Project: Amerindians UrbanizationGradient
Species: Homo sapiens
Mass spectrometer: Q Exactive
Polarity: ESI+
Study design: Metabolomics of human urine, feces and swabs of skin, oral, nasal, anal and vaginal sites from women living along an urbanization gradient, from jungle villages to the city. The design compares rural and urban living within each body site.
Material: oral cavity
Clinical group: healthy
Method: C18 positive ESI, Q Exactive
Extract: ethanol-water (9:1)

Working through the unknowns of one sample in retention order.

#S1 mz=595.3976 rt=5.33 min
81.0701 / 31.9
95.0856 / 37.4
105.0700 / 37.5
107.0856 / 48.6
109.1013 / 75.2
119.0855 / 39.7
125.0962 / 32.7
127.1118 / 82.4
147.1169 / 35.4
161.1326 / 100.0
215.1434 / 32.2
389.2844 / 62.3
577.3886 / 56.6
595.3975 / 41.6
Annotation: Best ion formula, uncertain: C37H55O6+. This scan alone may not settle the call.
Peak assignments: 81.0701 C6H9+; 95.0856 C7H11+; 105.0700 C8H9+; 107.0856 C8H11+; 109.1013 C8H13+; 119.0855 C9H11+; 127.1118 C8H15O+; 147.1169 C11H15+; 161.1326 C12H17+; 215.1434 C15H19O+; 389.2844 C28H37O+; 577.3886 C37H53O5+; 595.3975 precursor

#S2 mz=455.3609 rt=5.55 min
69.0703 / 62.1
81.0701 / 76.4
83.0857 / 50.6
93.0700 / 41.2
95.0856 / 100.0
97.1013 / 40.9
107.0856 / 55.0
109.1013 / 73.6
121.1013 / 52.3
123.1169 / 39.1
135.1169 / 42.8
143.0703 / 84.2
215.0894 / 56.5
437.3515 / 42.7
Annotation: Neutral losses: H2O to 437.3515. By mass alone: 135.1169 C10H15+, 123.1169 C9H15+, 109.1013 C8H13+, 107.0856 C8H11+, 97.1013 C7H13+, 95.0856 C7H11+, 93.0700 C7H9+, 83.0857 C6H11+, 81.0701 C6H9+, 69.0703 C5H9+. Tentative formulas, best first: C24H47N4O4+ 0.13.

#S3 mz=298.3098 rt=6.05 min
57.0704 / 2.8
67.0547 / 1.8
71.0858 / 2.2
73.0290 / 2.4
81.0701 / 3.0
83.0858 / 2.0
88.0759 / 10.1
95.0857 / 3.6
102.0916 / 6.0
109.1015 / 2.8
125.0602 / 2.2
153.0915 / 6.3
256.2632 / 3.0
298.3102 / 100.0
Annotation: [M+H]+ of C19H39NO; a weak lead is nonadecanamide, CCCCCCCCCCCCCCCCCCC(N)=O or something close to it. Likely class: Fatty Acyls.
Peak assignments: 57.0704 C4H9+; 67.0547 C5H7+; 71.0858 C5H11+; 81.0701 C6H9+; 83.0858 C6H11+; 88.0759 C4H10NO+; 95.0857 C7H11+; 102.0916 C5H12NO+; 109.1015 C8H13+; 256.2632 C16H34NO+; 298.3102 precursor
Ranked candidates for C19H39NO [M+H]+: 0.50 nonadecanamide, CCCCCCCCCCCCCCCCCCC(N)=O; 0.50 not listed

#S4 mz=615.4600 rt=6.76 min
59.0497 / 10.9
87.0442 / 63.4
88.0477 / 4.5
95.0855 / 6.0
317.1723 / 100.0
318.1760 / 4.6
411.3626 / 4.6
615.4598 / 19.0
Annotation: By mass alone: 95.0855 C7H11+, 87.0442 C4H7O2+, 59.0497 C3H7O+. Tentative formulas, best first: C36H64NaO6+ 0.14.

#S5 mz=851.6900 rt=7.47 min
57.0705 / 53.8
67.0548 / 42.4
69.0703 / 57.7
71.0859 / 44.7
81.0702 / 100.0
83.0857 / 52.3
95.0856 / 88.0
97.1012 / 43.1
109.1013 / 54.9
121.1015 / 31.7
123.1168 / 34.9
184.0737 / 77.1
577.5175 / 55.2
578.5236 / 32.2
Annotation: By mass alone: 123.1168 C9H15+, 109.1013 C8H13+, 97.1012 C7H13+, 95.0856 C7H11+, 83.0857 C6H11+, 81.0702 C6H9+, 71.0859 C5H11+, 69.0703 C5H9+, 67.0548 C5H7+, 57.0705 C4H9+.

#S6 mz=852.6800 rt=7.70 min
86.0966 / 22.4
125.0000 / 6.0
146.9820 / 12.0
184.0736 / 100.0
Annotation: A weak lead: PC O-42:4, C50H94NO7P, [M+H]+.
Peak assignments: 86.0966 C5H12N+; 125.0000 C2H6O4P+; 184.0736 C5H15NO4P+

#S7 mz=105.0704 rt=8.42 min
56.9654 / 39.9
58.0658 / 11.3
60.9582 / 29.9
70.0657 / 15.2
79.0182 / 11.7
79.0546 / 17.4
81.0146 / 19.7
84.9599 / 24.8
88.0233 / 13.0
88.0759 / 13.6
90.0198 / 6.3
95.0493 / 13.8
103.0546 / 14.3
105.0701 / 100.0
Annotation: By mass alone: 103.0546 C8H7+, 79.0546 C6H7+.
